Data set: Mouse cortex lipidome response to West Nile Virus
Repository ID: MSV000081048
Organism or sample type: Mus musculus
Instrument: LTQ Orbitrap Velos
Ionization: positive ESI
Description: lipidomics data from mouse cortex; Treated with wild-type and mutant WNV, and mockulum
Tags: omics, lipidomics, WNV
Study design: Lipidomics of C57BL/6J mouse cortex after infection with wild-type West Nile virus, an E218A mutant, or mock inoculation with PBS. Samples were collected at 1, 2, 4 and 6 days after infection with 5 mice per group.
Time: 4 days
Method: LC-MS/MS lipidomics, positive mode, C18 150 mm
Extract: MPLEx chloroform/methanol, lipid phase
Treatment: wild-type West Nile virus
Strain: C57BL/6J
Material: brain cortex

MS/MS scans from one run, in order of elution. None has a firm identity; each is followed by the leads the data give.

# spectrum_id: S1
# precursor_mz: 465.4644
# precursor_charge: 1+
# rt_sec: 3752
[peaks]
> m/z 95.0854, y 15.8, ann C7H11+
> m/z 97.1010, y 12.5, ann C7H13+
> m/z 109.1010, y 12.7, ann C8H13+
> m/z 111.1167, y 8.3, ann C8H15+
> m/z 123.1166, y 8.3, ann C9H15+
> m/z 135.1167, y 3.9, ann C10H15+
> m/z 137.1321, y 4.1, ann C10H17+
> m/z 139.1113, y 4.1, ann C9H15O+
> m/z 411.4186, y 53.8, ann C27H55O2+ (C4H6 lost)
> m/z 465.4655, y 100.0, ann C31H61O2+ precursor
END
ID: Ion formula probably C31H61O2+. Another ion of the same compound would help confirm this. (p = 0.68)

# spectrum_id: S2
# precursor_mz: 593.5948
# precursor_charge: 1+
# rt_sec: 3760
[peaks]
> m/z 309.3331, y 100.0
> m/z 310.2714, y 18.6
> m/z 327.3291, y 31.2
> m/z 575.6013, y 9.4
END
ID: Ion formula probably C38H77N2O2+. Some main peaks are unassigned, so the spectrum may be mixed.

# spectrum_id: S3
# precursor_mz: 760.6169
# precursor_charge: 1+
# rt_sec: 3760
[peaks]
> m/z 97.1010, y 4.4, ann C7H13+
> m/z 184.0728, y 100.0, ann C5H15NO4P+
> m/z 339.2891, y 3.4
> m/z 340.2921, y 5.2
> m/z 367.3198, y 6.8, ann C23H43O3+
> m/z 368.3234, y 12.7
> m/z 369.3306, y 11.8
> m/z 370.3389, y 13.1
> m/z 371.3420, y 8.3
> m/z 619.6011, y 10.0, ann C41H79O3+ (C2H8NO4P lost)
END
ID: Ion formula probably C43H87NO7P+. Class: Glycerophospholipids. (p = 0.90)

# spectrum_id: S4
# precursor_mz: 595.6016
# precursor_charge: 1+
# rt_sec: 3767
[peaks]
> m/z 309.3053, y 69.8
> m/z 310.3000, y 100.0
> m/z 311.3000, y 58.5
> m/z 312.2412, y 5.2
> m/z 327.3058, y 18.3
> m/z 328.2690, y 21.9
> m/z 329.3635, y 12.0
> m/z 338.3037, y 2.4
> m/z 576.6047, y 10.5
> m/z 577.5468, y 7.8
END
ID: Ion formula probably C38H77N2O2+. The selected precursor is its M+2 isotope peak.

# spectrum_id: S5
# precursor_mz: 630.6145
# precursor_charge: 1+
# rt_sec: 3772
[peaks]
> m/z 264.2683, y 100.0, ann C18H34N+
> m/z 265.2715, y 36.5
> m/z 630.6182, y 13.1, ann C42H80NO2+ precursor
END
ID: Likely formula C42H81NO3 ([M+H-H2O]+, ion C42H80NO2+). Class: Sphingolipids. (p = 0.84)

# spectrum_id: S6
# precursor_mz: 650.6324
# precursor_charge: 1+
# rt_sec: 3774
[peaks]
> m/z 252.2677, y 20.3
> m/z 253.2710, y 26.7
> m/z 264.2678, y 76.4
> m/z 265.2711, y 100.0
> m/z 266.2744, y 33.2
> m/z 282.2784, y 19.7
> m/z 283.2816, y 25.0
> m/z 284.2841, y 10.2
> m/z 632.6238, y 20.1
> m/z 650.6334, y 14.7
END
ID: Ion formula probably C42H82NO3+. The selected precursor is its M+2 isotope peak.

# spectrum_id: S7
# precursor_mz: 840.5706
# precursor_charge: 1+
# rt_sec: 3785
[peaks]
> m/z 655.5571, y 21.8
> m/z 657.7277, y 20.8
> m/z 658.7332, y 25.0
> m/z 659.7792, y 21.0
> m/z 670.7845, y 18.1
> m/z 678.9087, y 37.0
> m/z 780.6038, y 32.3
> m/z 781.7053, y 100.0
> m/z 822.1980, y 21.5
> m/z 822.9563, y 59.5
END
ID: Ion formula probably C46H83NO10P+.

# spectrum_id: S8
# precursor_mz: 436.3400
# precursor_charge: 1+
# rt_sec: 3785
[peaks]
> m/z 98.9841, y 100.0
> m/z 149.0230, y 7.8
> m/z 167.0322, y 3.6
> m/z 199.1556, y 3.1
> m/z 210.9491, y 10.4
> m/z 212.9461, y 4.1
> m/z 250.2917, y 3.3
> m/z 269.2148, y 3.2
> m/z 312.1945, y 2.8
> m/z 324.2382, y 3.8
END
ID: Ion formula probably C26H46NO4+. Some main peaks are unassigned, so the spectrum may be mixed.

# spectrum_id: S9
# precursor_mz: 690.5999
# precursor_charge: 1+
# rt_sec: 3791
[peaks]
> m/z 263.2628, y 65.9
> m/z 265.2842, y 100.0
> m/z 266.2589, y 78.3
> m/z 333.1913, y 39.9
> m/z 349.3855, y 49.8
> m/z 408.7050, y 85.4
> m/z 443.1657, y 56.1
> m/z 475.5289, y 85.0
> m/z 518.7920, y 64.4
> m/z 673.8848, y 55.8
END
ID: The ion is C43H80NO5+. A better scan would help confirm this.

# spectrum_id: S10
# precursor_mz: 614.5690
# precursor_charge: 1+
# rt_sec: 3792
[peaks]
> m/z 160.0734, y 5.9
> m/z 202.9333, y 6.1
> m/z 264.2678, y 100.0, ann C18H34N+
> m/z 292.2950, y 7.0
> m/z 379.8743, y 6.7
> m/z 393.2426, y 6.8
> m/z 422.1732, y 6.4
> m/z 477.1477, y 5.7
> m/z 551.2922, y 6.6
> m/z 553.6968, y 6.8
END
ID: Ion formula probably C37H76NO5+. (p = 0.55)

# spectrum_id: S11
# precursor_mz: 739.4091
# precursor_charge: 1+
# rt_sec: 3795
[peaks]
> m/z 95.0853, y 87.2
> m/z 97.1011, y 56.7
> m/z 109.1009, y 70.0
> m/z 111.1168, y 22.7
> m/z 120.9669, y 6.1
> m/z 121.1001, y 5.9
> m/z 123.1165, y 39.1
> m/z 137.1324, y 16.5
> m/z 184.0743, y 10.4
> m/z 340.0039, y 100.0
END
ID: Small ions: 137.1324 C10H17+, 123.1165 C9H15+, 111.1168 C8H15+, 109.1009 C8H13+, 97.1011 C7H13+, 95.0853 C7H11+. Ranked ion formulas (unconfirmed): C36H59N4O12+ (score 0.08, explains 72%).

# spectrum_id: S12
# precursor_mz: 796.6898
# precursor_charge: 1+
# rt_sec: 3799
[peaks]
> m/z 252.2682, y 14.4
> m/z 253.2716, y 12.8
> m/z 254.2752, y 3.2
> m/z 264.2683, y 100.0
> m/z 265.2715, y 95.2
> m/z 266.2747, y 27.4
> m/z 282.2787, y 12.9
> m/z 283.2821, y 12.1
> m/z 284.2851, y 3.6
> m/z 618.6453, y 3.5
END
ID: The ion is C48H92NO7+. The selected precursor is its M+2 isotope peak.

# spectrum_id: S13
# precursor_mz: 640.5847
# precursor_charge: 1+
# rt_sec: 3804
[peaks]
> m/z 95.0851, y 5.4, ann C7H11+
> m/z 264.2678, y 77.3, ann C18H34N+
> m/z 266.2832, y 20.5, ann C18H36N+
> m/z 283.2624, y 6.9, ann C18H35O2+
> m/z 284.2943, y 29.4, ann C18H38NO+
> m/z 324.1928, y 4.3
> m/z 339.2903, y 6.3, ann C21H39O3+
> m/z 356.3546, y 7.4
> m/z 388.7474, y 4.8
> m/z 622.6108, y 100.0
END
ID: Ion formula probably C39H78NO5+. Class: Sphingolipids. (p = 0.81)

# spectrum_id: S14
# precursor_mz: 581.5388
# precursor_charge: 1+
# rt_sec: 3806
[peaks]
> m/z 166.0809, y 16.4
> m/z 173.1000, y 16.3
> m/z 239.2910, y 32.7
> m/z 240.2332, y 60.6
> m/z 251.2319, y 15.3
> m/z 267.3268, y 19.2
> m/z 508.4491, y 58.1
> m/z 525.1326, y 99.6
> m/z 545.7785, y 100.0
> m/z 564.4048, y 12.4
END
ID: Ion formula probably C37H71O4+. The selected precursor is its M+2 isotope peak.

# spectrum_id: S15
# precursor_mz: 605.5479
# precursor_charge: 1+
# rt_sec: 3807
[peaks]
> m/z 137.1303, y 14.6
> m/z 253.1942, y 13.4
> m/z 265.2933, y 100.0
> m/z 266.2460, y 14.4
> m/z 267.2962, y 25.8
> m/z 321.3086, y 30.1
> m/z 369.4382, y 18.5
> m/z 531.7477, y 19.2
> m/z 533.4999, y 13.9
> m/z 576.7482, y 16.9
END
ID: Ion formula probably C39H73O4+.

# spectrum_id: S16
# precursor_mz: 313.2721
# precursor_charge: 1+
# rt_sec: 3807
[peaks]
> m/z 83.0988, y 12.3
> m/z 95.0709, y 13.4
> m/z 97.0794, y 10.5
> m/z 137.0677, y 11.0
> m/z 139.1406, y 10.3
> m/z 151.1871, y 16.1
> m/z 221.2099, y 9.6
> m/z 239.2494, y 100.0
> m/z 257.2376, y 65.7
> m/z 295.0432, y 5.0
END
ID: The ion is C19H37O3+. A better scan would help confirm this. Some main peaks are unassigned, so the spectrum may be mixed.

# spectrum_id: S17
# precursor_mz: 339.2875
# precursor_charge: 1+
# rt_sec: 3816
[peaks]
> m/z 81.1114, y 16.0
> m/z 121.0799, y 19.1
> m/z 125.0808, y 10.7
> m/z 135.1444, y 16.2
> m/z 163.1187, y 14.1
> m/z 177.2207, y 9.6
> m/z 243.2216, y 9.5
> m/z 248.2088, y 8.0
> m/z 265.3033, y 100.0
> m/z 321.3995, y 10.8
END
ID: The ion is C21H39O3+. A better scan would help confirm this. Some main peaks are unassigned, so the spectrum may be mixed.

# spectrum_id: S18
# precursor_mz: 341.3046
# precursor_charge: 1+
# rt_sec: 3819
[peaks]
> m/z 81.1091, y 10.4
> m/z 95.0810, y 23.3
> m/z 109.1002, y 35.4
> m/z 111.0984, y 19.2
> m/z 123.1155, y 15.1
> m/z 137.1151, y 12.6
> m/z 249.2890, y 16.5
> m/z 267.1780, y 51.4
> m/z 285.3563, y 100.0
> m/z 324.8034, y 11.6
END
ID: The ion is C21H41O3+. A better scan would help confirm this. Some main peaks are unassigned, so the spectrum may be mixed.

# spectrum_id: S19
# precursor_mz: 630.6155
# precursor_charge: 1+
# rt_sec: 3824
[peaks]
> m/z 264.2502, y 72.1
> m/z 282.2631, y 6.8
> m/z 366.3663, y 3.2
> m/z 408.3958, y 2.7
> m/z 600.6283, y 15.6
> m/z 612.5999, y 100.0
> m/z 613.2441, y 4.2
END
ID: The ion is C42H80NO2+. A better scan would help confirm this.

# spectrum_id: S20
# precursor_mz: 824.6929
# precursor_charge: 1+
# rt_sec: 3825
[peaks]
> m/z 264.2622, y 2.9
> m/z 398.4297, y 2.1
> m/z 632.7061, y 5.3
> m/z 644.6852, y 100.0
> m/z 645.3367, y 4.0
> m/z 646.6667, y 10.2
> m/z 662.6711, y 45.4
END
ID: The ion is C49H94NO8+. A better scan would help confirm this.

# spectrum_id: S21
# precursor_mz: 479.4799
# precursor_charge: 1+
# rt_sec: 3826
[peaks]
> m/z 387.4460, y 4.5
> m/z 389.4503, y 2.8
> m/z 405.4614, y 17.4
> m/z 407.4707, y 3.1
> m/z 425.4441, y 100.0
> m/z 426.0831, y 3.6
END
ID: Ion formula probably C32H63O2+. A better scan would help confirm this.

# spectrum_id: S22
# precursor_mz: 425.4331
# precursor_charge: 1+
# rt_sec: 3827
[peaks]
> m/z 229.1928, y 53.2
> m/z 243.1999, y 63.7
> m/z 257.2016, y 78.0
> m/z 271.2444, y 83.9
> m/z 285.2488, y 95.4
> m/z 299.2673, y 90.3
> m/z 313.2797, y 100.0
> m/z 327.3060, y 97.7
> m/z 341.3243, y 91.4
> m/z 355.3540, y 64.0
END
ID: Ion formula probably C28H57O2+. Some main peaks are unassigned, so the spectrum may be mixed.

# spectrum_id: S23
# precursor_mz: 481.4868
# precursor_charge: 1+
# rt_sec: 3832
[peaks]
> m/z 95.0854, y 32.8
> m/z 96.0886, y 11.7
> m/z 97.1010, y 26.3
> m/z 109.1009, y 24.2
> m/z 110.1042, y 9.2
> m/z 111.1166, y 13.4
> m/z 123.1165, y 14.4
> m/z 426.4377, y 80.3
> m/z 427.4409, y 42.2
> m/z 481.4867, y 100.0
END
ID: Small ions: 123.1165 C9H15+, 111.1166 C8H15+, 109.1009 C8H13+, 97.1010 C7H13+, 95.0854 C7H11+.

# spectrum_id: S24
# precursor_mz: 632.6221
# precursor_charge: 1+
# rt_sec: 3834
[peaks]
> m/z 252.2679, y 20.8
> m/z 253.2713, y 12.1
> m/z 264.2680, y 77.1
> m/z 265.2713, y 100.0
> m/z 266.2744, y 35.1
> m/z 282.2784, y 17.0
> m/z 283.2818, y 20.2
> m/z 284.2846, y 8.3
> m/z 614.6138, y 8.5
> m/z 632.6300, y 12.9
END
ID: Ion formula probably C42H80NO2+. The selected precursor is its M+2 isotope peak.

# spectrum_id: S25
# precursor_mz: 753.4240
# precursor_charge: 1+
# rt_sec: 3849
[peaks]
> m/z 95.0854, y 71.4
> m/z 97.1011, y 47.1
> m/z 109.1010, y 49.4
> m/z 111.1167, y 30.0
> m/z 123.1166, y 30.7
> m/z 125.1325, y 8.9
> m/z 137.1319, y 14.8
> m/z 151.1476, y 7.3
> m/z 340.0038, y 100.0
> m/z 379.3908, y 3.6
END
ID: Small ions: 151.1476 C11H19+, 137.1319 C10H17+, 125.1325 C9H17+, 123.1166 C9H15+, 111.1167 C8H15+, 109.1010 C8H13+, 97.1011 C7H13+, 95.0854 C7H11+.

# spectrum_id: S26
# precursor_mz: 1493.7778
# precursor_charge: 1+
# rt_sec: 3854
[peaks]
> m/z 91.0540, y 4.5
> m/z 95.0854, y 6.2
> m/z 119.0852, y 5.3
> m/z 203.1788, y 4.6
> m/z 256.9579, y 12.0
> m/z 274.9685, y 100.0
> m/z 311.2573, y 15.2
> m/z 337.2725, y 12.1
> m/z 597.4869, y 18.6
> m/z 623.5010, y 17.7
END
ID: Small ions: 119.0852 C9H11+, 95.0854 C7H11+.

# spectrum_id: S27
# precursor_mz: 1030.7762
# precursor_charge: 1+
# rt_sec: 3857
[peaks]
> m/z 403.2799, y 2.3
> m/z 623.5109, y 40.1
> m/z 650.9086, y 2.0
> m/z 651.5350, y 100.0, ann C43H71O4+
> m/z 652.5919, y 3.6
END
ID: Likely formula C61H108NO9P ([M+H]+, ion C61H109NO9P+). (p = 0.72).
Structure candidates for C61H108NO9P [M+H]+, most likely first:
  CCC=CCC=CCC=CCCCCCCCCCC(=O)OCC(COP(=O)(O)OCCNC(=O)CCCCCCCCCCCCCCC)OC(=O)CCCCCCCCCC=CCC=CCC=CCC 0.09
  CCC=CCC=CCC=CCC=CCC=CCC=CCCCCCCCCCCCCCCCCC(=O)OCC(COP(=O)(O)OCCNC(=O)CCCCCCCCCCCCCCC)OC(=O)CCC 0.04
  CCC=CCC=CCC=CCCCCCCCCCC(=O)OC(COC(=O)CCCCCCC=CCC=CCC=CCCCCC)COP(=O)(O)OCCNC(=O)CCCCCCCCCCCCCCC 0.04
  CCC=CCC=CCC=CCCCCCCCCCC(=O)OCC(COP(=O)(O)OCCNC(=O)CCCCCCCCCCCCCCC)OC(=O)CCCCCCC=CCC=CCC=CCCCCC 0.04
  CCC=CCC=CCC=CCC=CCCCCCCC(=O)OCC(COP(=O)(O)OCCNC(=O)CCCCCCCCCCCCCCC)OC(=O)CCCCCCCCCC=CCC=CCCCCC 0.04
  not listed 0.75

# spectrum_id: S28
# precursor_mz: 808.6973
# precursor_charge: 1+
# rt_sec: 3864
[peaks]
> m/z 264.2326, y 45.6, ann C17H30NO+
> m/z 382.4079, y 3.7
> m/z 414.2361, y 7.6
> m/z 616.7329, y 3.5
> m/z 628.6377, y 100.0, ann C43H82NO+ (C6H12O6 lost)
> m/z 630.6593, y 12.9
> m/z 646.6694, y 39.7
> m/z 667.6770, y 2.5
> m/z 685.6411, y 3.3
> m/z 765.5830, y 67.0
END
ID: Likely formula C49H95NO8 ([M+H-H2O]+, ion C49H94NO7+). A better scan would help confirm this. (p = 0.90)

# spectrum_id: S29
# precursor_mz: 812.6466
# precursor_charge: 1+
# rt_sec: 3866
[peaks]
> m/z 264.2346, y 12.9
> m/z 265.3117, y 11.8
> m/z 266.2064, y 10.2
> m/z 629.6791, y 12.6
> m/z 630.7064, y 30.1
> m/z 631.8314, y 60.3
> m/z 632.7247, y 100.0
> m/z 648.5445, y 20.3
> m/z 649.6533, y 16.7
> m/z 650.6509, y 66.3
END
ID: The ion is C47H91NO7P+. A better scan would help confirm this.

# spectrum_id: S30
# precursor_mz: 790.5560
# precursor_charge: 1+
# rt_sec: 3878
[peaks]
> m/z 120.9660, y 2.6
> m/z 124.9995, y 2.8
> m/z 164.0076, y 6.5
> m/z 184.0727, y 100.0, ann C5H15NO4P+
> m/z 185.0765, y 14.5
> m/z 186.0775, y 5.3
> m/z 627.5305, y 2.8
> m/z 649.5126, y 10.4, ann C36H74O7P+ (C6H7NO3 lost)
END
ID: Tentatively the lipid PS 36:1 (C42H80NO10P, [M+H]+). This spectrum alone may not be enough to confirm it. (p = 0.57)

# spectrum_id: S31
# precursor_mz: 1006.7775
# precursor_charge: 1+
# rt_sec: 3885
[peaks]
> m/z 91.0541, y 18.4, ann C7H7+
> m/z 95.0854, y 23.5, ann C7H11+
> m/z 105.0698, y 14.7, ann C8H9+
> m/z 109.1010, y 13.5, ann C8H13+
> m/z 119.0853, y 18.3, ann C9H11+
> m/z 133.1010, y 12.1, ann C10H13+
> m/z 203.1789, y 11.0, ann C15H23+
> m/z 282.2787, y 100.0, ann C18H36NO+
> m/z 310.3100, y 13.5, ann C20H40NO+
> m/z 341.3041, y 42.9, ann C21H41O3+
END
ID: Ion formula probably C59H109NO9P+. (p = 0.68).
Structure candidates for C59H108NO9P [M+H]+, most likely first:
  CCCCCC=CCC=CCC=CCC=CCCCC(=O)OC(COC(=O)CCCCCCCCCCCCCCCCC)COP(=O)(O)OCCNC(=O)CCCCCCCCCCCCCCC 0.25
  CCCCCC=CCC=CCC=CCC=CCCCC(=O)OCC(COP(=O)(O)OCCNC(=O)CCCCCCCCCCCCCCC)OC(=O)CCCCCCCCCCCCCCCCC 0.20
  not listed 0.55

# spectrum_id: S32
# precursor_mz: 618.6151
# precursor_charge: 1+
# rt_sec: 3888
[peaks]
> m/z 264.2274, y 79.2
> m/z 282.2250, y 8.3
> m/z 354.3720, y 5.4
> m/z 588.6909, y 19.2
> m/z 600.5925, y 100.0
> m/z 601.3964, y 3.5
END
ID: The ion is C41H80NO2+. A better scan would help confirm this. Some main peaks are unassigned, so the spectrum may be mixed.

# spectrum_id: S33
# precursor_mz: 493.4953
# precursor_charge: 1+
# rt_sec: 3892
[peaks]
> m/z 95.0854, y 17.0, ann C7H11+
> m/z 97.1011, y 12.3, ann C7H13+
> m/z 109.1010, y 12.7, ann C8H13+
> m/z 111.1167, y 8.1, ann C8H15+
> m/z 123.1166, y 8.9, ann C9H15+
> m/z 137.1322, y 4.6, ann C10H17+
> m/z 139.1115, y 4.2, ann C9H15O+
> m/z 149.1322, y 4.2, ann C11H17+
> m/z 439.4503, y 52.1, ann C29H59O2+ (C4H6 lost)
> m/z 493.4973, y 100.0, ann C33H65O2+ precursor
END
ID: Ion formula probably C33H65O2+. Another ion of the same compound would help confirm this. (p = 0.52)

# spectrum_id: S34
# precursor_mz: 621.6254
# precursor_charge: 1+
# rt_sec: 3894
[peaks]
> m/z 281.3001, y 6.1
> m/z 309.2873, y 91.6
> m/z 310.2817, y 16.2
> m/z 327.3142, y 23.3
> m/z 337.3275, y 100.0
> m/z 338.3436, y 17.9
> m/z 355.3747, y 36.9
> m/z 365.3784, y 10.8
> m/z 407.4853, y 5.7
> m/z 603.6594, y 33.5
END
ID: The ion is C40H81N2O2+. A better scan would help confirm this. Some main peaks are unassigned, so the spectrum may be mixed.
